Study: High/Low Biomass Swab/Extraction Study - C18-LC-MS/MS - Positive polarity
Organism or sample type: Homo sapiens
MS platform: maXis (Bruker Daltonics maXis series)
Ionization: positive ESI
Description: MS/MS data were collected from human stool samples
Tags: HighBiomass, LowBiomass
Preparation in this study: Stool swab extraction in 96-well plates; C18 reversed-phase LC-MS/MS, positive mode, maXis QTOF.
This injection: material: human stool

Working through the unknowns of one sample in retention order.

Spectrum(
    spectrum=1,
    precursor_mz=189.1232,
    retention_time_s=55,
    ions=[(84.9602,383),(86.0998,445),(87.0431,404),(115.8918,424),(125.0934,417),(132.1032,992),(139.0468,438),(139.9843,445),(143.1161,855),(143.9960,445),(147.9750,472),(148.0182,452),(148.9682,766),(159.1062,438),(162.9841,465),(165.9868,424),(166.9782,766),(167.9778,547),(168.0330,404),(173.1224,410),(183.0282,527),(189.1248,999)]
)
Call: Tentative composition C8H17N2O3+. Some main peaks are unassigned, so the spectrum may be mixed.

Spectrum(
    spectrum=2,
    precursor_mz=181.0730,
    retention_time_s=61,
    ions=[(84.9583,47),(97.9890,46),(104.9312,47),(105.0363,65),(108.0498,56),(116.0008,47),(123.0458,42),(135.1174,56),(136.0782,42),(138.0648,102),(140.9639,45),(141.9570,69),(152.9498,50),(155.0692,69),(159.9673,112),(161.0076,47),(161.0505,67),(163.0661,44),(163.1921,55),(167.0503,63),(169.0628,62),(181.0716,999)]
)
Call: Tentative composition C7H9N4O2+.

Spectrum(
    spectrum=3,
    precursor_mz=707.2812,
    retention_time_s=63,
    ions=[(225.0550,88,"C14H9O3+"),(279.0806,141),(313.3672,92),(320.9905,90),(357.1484,96),(364.3837,109),(365.1368,999),(366.1372,322),(366.2001,90),(381.9109,100),(419.0057,90),(426.1620,145),(436.9583,92),(481.5768,100),(482.0786,92),(492.8992,102),(504.0406,123),(529.5253,127),(534.4274,125),(553.0217,107),(591.3917,96),(634.8098,102)]
)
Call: Tentative composition C40H44NaO10+. This ion alone may not settle the call.
